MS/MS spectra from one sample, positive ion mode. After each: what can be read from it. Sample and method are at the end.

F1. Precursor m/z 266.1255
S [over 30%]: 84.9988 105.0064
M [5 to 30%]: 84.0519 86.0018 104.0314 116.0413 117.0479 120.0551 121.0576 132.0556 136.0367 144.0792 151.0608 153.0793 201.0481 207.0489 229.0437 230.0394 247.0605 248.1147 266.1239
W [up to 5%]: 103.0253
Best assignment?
Small ions: 132.0556 C7H6N3+, 120.0551 C6H6N3+. No confident formula. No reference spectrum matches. Observed at 2.3 min.

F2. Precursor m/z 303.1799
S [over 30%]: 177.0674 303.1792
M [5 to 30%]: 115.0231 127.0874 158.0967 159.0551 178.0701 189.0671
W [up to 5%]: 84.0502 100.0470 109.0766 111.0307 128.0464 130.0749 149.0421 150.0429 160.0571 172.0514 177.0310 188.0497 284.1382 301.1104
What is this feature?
Small ions: 158.0967 C11H12N+, 127.0874 C6H11N2O+. No confident formula. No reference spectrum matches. Observed at 2.0 min.

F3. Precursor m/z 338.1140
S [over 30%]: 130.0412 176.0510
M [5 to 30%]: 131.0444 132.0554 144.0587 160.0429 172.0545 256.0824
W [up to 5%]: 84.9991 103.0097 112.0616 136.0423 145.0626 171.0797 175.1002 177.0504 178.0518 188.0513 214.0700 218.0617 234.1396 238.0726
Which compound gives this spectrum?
Small ions: 132.0554 C7H6N3+. Tentative formulas, best first: C16H18F2N3OS+ (score 0.86, explains 81%). If right, neutral C16H17F2N3OS, [M+H]+. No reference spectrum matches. Observed at 2.0 min.

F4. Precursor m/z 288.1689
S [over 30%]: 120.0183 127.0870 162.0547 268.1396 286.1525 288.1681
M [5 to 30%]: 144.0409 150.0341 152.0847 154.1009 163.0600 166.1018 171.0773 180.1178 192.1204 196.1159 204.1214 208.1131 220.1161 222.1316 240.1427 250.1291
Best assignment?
Small ions: 127.0870 C6H11N2O+. No confident formula. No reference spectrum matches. Observed at 2.0 min.

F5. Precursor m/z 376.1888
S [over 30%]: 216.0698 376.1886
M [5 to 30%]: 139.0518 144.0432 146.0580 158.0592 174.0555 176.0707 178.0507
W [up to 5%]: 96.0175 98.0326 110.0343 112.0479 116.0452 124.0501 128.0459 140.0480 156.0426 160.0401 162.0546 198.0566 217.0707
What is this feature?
Small ions: 124.0501 C5H6N3O+, 110.0343 C4H4N3O+. No confident formula. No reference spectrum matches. Observed at 2.4 min.

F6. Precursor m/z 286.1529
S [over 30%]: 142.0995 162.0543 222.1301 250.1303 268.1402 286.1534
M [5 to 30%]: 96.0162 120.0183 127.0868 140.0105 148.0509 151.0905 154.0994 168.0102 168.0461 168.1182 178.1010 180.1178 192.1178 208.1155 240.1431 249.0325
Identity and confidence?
Losses from the precursor: 2 H2O to 250.1303. Small ions: 127.0868 C6H11N2O+. No confident formula. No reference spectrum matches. Observed at 1.7 min.

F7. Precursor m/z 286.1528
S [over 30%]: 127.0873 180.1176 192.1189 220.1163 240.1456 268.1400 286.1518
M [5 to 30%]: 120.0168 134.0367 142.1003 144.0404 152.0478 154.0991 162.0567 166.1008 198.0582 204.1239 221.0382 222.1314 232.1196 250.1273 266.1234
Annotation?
Losses from the precursor: CH2O2 to 240.1456, 3 H2O to 232.1196. Small ions: 127.0873 C6H11N2O+. No confident formula. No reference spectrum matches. Observed at 1.8 min.

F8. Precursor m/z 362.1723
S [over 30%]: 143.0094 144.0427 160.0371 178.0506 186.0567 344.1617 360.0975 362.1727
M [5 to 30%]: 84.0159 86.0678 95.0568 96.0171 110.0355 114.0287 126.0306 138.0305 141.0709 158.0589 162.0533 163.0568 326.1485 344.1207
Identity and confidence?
Losses from the precursor: H2O to 344.1617. No confident formula. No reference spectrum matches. Observed at 2.4 min.

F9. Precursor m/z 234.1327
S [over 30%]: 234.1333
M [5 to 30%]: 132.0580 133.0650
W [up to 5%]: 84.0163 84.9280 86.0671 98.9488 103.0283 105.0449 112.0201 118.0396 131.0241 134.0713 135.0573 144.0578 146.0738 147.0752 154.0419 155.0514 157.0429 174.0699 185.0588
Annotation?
Small ions: 118.0396 C6H4N3+. No confident formula. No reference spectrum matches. Observed at 1.8 min.

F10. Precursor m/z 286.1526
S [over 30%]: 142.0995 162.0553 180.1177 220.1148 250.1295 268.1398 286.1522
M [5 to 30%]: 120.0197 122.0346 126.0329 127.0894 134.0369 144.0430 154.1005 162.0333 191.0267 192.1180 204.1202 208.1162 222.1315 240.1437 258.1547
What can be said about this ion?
Small ions: 122.0346 C5H4N3O+. No confident formula. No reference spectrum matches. Observed at 1.7 min.

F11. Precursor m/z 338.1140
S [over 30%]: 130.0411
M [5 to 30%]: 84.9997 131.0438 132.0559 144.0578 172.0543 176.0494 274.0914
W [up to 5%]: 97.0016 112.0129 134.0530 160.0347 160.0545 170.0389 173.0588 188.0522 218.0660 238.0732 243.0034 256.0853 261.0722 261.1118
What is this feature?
Tentative formulas, best first: C16H18F2N3OS+ (score 0.86, explains 83%). If right, neutral C16H17F2N3OS, [M+H]+. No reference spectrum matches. Observed at 2.0 min.

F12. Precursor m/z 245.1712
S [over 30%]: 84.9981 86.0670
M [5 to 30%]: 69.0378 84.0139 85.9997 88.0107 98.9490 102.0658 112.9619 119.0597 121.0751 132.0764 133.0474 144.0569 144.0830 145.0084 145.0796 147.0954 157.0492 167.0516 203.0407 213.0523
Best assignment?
Small ions: 102.0658 C3H8N3O+. No confident formula. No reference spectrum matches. Observed at 2.1 min.

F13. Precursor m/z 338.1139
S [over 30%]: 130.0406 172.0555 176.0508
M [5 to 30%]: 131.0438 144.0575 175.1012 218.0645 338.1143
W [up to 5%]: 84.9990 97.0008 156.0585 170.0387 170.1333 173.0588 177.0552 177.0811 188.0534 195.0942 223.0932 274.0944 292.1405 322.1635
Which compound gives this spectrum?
Tentative formulas, best first: C16H18F2N3OS+ (score 0.86, explains 81%). If right, neutral C16H17F2N3OS, [M+H]+. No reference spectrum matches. Observed at 2.4 min.

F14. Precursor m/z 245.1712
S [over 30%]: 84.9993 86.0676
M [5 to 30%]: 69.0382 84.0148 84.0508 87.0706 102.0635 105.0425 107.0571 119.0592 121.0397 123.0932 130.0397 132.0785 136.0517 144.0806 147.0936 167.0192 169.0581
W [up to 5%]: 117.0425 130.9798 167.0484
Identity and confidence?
No confident formula. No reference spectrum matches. Observed at 2.2 min.

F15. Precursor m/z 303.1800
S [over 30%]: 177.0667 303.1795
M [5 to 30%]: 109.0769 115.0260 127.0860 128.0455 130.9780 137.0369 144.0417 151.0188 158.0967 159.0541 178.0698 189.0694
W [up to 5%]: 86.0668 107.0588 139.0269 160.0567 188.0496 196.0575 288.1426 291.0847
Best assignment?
Small ions: 158.0967 C11H12N+, 109.0769 C6H9N2+. No confident formula. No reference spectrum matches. Observed at 2.0 min.

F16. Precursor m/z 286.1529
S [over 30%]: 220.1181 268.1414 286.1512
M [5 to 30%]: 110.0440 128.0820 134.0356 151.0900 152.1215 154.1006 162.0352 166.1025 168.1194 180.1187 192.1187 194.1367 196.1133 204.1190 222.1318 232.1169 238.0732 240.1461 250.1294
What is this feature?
Losses from the precursor: H2O to 268.1414, CH2O2 to 240.1461. No confident formula. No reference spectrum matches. Observed at 2.2 min.

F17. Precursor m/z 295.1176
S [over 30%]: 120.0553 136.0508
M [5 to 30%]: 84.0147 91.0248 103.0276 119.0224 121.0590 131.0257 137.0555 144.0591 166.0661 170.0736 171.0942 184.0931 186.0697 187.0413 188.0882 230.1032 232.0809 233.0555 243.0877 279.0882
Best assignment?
Fragment formulas: 136.0508 C6H6N3O+, 120.0553 C6H6N3+. Best ion formula, uncertain: C14H16N4NaO2+. Observed at 1.6 min.

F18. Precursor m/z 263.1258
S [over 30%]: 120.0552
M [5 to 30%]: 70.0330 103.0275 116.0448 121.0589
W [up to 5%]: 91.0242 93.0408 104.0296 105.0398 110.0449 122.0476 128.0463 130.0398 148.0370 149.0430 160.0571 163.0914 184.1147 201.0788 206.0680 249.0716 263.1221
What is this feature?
Small ions: 120.0552 C6H6N3+. Tentative formulas, best first: C11H15N6O2+ (score 0.17, explains 50%). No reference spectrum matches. Observed at 2.4 min.

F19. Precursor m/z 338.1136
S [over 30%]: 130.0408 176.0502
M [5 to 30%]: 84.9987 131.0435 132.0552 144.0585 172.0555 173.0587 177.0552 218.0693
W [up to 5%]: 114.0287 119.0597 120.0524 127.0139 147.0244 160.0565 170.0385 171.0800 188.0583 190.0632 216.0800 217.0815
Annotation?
Tentative formulas, best first: C16H18F2N3OS+ (score 0.86, explains 85%). If right, neutral C16H17F2N3OS, [M+H]+. Assuming C16H18F2N3OS+: assigned ions: 172.0555 C11H7FN+, 170.0385 C6H8N3OS+, 144.0585 C5H10N3S+, 132.0552 C7H6N3+. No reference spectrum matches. Observed at 2.0 min.

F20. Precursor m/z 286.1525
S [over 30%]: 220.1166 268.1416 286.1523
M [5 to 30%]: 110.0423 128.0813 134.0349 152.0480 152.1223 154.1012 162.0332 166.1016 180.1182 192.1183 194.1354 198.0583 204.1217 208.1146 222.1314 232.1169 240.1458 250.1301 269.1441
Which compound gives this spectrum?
Losses from the precursor: H2O to 268.1416, 2 H2O to 250.1301, CH2O2 to 240.1458. Small ions: 128.0813 C5H10N3O+. Tentative formulas, best first: C11H20N5O4+ (score 0.42, explains 50%). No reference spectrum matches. Observed at 2.1 min.

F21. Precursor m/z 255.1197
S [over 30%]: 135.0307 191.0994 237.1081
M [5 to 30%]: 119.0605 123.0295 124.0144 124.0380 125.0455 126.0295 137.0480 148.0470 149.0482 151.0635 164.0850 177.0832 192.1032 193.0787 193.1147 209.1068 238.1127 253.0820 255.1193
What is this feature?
Losses from the precursor: H2O to 237.1081. No confident formula. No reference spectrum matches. Observed at 2.4 min.

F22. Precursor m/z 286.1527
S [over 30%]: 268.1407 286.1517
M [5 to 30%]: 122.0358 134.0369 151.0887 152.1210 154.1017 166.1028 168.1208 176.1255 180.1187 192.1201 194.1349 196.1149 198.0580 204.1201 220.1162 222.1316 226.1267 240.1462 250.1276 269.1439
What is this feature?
Losses from the precursor: H2O to 268.1407, CH2O2 to 240.1462. No confident formula. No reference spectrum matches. Observed at 2.2 min.

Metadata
Source: Cortinarius flexipes
Mass spectrometer: impact HD
Material: mushroom fruiting body tissue
Extract: methanol
Setting: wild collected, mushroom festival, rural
Dataset: Mount Pisgah Mushrooms 2019 Samples
MassIVE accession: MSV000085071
